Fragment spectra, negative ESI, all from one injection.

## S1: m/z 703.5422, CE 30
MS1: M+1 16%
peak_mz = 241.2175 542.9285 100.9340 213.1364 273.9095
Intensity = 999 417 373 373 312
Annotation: Tentative composition C43H73O7-. What was isolated is the M+2 isotope of that ion. Elutes at 973 s.

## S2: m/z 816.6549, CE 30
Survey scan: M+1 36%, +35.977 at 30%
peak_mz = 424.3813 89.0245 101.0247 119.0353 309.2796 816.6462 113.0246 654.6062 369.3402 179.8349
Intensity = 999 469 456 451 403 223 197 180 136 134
assignment = - [C3H5O3-] [C4H5O3-] [C4H7O4-] [C20H37O2-] - [C5H5O3-] - [C26H43N-•] -
Annotation: The ion is C46H90NO10-. Elutes at 979 s.

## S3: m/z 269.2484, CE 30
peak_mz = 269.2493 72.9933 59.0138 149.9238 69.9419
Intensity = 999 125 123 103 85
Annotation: Tentative composition C17H33O2-. This scan alone may not settle the call. The spectrum may be mixed. Elutes at 985 s.

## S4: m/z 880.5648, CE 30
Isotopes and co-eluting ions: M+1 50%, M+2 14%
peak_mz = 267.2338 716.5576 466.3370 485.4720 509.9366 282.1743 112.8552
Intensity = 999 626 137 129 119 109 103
assignment = [C17H31O2-] - - [C34H61O-] - - -
Annotation: Tentatively the lipid PC O-36:4 (C44H82NO7P, [M+CF3COO]-). This ion alone may not settle the call. Elutes at 988 s.

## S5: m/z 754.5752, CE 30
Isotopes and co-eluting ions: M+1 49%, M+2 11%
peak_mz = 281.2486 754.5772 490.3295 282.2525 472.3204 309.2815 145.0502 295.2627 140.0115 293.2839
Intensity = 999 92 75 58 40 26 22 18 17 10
assignment = [C18H33O2-] [C43H81NO7P- (precursor)] [C25H49NO6P-] - [C25H47NO5P-] - - - - -
Annotation: Tentatively the lipid PE O-38:3 (C43H82NO7P, [M-H]-). Elutes at 988 s.

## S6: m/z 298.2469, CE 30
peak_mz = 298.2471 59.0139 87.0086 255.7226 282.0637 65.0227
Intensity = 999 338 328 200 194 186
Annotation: Tentative composition C18H33O3-. What was isolated is the M+1 isotope of that ion. The spectrum may be mixed. Elutes at 996 s.

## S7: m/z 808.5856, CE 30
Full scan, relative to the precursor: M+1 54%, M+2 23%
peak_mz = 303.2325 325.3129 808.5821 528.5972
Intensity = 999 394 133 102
assignment = [C20H31O2-] - [C46H83NO8P- (precursor)] -
Annotation: Tentative composition C46H83NO8P-. Elutes at 1004 s.

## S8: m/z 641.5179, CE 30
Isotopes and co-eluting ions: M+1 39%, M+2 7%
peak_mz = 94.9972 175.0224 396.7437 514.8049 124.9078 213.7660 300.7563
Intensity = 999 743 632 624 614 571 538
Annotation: Reads as inorganic or metal-containing ion. Elutes at 1011 s.

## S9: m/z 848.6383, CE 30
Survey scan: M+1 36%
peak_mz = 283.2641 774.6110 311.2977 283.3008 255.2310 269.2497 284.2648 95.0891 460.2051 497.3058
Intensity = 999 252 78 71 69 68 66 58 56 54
assignment = [C18H35O2-] - - [C19H39O-] - - - - - -
Annotation: C46H91NO10P-; most likely C44H88NO8P as [M+CH3COO]-. No structure assigned. Class: Glycerophospholipids. Elutes at 1012 s.

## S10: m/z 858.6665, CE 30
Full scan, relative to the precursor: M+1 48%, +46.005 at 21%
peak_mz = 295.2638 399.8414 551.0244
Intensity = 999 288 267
assignment = [C19H35O2-] - -
Annotation: C48H92NO11-; most likely C46H89NO9 as [M+CH3COO]-. No structure assigned. This scan alone may not settle the call. Elutes at 1016 s.

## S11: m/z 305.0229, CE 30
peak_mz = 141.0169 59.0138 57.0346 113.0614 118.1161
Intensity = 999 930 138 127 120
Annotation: Reads as salt cluster ion (C8H12O8Na3-). The spectrum may be mixed. Elutes at 1021 s.

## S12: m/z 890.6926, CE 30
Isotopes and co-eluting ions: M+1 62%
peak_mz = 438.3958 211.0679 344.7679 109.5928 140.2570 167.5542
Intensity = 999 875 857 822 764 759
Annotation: Likely the lipid HexCer 41:0;O4 (C47H93NO10, [M+CH3COO]-). Some main peaks are unassigned, so the spectrum may be mixed. Elutes at 1023 s.

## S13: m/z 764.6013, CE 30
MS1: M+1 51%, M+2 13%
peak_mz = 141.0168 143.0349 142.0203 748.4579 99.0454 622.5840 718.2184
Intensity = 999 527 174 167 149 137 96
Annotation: No confident formula. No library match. Elutes at 1034 s.

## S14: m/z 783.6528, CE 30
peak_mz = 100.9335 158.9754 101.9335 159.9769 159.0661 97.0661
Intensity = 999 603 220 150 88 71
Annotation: No confident formula. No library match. The spectrum may be mixed. Elutes at 1037 s.

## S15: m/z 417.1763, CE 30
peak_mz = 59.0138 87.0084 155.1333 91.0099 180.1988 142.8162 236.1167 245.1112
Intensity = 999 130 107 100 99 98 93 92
assignment = [C2H3O2-] [C3H3O3-] - - - - - -
Annotation: The ion is C19H29O10-. This scan alone may not settle the call. The spectrum may be mixed. Elutes at 1050 s.

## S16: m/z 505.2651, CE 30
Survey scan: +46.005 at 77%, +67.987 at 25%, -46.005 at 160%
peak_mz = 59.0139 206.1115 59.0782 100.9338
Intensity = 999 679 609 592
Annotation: Tentative composition C24H41O11-. This ion alone may not settle the call. Elutes at 1057 s.

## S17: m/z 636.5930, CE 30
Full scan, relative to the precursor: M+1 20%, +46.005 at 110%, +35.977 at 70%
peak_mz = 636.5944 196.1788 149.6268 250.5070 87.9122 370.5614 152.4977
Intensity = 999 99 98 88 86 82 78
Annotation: The ion is C40H78NO4-. This ion alone may not settle the call. Elutes at 1060 s.

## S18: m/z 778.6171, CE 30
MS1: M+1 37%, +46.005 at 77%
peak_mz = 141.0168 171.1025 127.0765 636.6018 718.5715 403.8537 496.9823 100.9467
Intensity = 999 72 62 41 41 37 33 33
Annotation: No confident formula. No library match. Elutes at 1065 s.

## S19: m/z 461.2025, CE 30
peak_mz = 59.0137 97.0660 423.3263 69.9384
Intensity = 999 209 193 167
assignment = [C2H3O2-] [C6H9O-] - -
Annotation: Tentative composition C21H33O11-. The spectrum may be mixed. Elutes at 1074 s.

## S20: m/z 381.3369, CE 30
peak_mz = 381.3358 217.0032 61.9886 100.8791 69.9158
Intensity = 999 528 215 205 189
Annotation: Tentative composition C24H45O3-. This scan alone may not settle the call. Some main peaks are unassigned, so the spectrum may be mixed. The spectrum may be mixed. Elutes at 1091 s.

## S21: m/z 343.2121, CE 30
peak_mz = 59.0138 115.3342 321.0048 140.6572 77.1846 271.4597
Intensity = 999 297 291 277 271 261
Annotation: Tentative composition C18H31O6-. This scan alone may not settle the call. Some main peaks are unassigned, so the spectrum may be mixed. The spectrum may be mixed. Elutes at 1095 s.

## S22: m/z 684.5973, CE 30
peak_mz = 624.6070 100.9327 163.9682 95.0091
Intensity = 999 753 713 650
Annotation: Reads as inorganic or metal-containing ion. Elutes at 1097 s.

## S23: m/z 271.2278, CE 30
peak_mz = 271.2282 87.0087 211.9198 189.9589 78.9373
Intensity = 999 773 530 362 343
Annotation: Tentative composition C16H31O3-. This ion alone may not settle the call. The spectrum may be mixed. Elutes at 1100 s.

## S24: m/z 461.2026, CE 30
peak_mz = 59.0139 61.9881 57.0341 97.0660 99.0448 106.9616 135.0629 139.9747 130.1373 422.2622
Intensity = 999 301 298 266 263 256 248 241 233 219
assignment = [C2H3O2-] - [C3H5O-] [C6H9O-] [C5H7O2-] - - - - -
Annotation: Tentative composition C21H33O11-. This ion alone may not settle the call. The spectrum may be mixed. Elutes at 1109 s.

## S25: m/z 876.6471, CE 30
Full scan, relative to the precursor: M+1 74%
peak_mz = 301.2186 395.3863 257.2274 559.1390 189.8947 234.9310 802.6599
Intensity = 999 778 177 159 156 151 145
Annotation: The ion is C51H91NO8P-. This scan alone may not settle the call. Elutes at 1115 s.

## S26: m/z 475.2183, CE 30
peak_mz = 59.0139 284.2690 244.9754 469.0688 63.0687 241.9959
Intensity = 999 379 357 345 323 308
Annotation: Tentative composition C22H35O11-. This ion alone may not settle the call. Some main peaks are unassigned, so the spectrum may be mixed. The spectrum may be mixed. Elutes at 1127 s.

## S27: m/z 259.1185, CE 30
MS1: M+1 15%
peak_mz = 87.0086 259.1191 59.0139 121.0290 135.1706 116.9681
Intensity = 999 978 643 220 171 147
assignment = [C3H3O3- (C9H16O3 lost)] [C12H19O6- (precursor)] [C2H3O2-] [C7H5O2- (C5H14O4 lost)] - -
Annotation: C12H19O6-; most likely C12H20O6 as [M-H]-. No structure assigned. Elutes at 1169 s.

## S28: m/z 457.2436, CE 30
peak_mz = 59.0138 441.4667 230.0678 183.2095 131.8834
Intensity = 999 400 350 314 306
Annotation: Tentative composition C23H37O9-. This ion alone may not settle the call. Some main peaks are unassigned, so the spectrum may be mixed. The spectrum may be mixed. Elutes at 1173 s.

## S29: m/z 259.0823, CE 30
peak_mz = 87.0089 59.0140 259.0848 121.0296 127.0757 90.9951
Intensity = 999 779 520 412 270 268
assignment = [C3H3O3- (C8H12O4 lost)] [C2H3O2-] [C11H15O7- (precursor)] [C7H5O2- (C4H10O5 lost)] [C7H11O2- (C4H4O5 lost)] -
Annotation: Tentative composition C11H15O7-. The spectrum may be mixed. Elutes at 1185 s.

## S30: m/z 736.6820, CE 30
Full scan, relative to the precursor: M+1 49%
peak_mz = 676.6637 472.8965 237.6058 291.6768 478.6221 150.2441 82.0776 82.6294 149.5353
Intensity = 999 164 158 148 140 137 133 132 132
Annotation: The ion is C46H90NO5-. Elutes at 1189 s.

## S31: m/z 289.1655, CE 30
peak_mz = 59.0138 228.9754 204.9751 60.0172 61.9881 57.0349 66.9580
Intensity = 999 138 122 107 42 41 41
assignment = [C2H3O2-] - - - - [C3H5O-] -
Annotation: Tentative composition C14H25O6-. This ion alone may not settle the call. The spectrum may be mixed. Elutes at 1191 s.

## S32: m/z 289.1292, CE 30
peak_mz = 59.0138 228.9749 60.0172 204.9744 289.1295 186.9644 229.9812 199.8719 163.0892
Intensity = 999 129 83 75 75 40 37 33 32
assignment = [C2H3O2-] - - - [C13H21O7- (precursor)] - - - -
Annotation: Tentative composition C13H21O7-. This ion alone may not settle the call. The spectrum may be mixed. Elutes at 1192 s.

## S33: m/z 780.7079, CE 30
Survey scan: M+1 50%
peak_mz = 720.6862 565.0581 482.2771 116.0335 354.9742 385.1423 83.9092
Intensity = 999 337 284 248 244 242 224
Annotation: Likely the lipid Cer 46:1;O3 (C46H91NO4, [M+CH3COO]-). Elutes at 1199 s.

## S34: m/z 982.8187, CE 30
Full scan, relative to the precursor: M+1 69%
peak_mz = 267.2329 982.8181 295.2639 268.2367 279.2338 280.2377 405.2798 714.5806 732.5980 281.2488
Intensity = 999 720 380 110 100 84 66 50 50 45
assignment = [C17H31O2-] [C58H113NO8P- (precursor)] [C19H35O2-] - [C18H31O2-] - [C28H37O2-] [C41H81NO6P-] - [C18H33O2-]
Annotation: Tentatively the lipid PE 53:1 (C58H114NO8P, [M-H]-). Elutes at 1204 s.

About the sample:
Source: Caenorhabditis elegans
Instrument: Thermo Orbitrap ID-X Tribrid
Study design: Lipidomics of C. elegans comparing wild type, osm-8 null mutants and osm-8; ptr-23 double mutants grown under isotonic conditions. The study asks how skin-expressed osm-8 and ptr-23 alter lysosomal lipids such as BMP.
Method: negative mode lipidomics, C18
Medium: NGM plates with OP50, 51 mM NaCl
Time: day 1 adult
Genotype: osm-8(dr170) mutant
Material: whole worms (day 1 adults)
Data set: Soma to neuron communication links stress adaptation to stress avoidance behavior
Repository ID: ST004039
